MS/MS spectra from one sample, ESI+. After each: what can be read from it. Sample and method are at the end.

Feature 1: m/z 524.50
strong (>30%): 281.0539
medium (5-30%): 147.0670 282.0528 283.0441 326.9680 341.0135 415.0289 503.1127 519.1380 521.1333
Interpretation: Reads as siloxane background ion. Estimated probability 0.95. RT = 400 s

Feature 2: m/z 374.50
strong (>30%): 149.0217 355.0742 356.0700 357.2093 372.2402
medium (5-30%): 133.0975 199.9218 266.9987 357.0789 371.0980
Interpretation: Reads as siloxane background ion. This scan alone may not settle the call. Estimated probability 0.93. RT = 400 s

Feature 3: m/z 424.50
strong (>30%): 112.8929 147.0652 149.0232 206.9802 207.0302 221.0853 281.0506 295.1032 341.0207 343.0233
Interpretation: Reads as siloxane background ion. This scan alone may not settle the call. Estimated probability 0.93. RT = 401 s

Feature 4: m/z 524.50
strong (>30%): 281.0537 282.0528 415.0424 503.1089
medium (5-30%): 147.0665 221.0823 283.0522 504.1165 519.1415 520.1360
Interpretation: Reads as siloxane background ion. Estimated probability 0.95. RT = 401 s

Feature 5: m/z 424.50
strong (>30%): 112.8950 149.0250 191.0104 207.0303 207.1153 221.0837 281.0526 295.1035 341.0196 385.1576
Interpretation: Reads as siloxane background ion. This scan alone may not settle the call. Estimated probability 0.93. RT = 401 s

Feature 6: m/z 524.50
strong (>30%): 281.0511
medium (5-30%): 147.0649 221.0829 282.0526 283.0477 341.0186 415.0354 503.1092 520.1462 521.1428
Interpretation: Reads as siloxane background ion. Estimated probability 0.95. RT = 401 s

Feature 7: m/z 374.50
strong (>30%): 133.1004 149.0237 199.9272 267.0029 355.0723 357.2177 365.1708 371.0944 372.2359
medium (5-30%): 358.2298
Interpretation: Reads as siloxane background ion. This scan alone may not settle the call. Estimated probability 0.93. RT = 402 s

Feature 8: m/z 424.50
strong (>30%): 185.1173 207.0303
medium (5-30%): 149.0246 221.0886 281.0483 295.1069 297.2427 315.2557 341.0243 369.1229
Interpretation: Reads as siloxane background ion. This scan alone may not settle the call. Estimated probability 0.93. RT = 402 s

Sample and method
Sample origin: Homo sapiens
MS platform: TripleTOF 5600+
Clinical group: NASH without carcinoma
Method: SWATH positive mode
Material: serum
Study: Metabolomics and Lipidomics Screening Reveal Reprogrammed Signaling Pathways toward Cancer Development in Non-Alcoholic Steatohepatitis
Keywords: NASH, HCC, Cancer, Metabolomics
Repository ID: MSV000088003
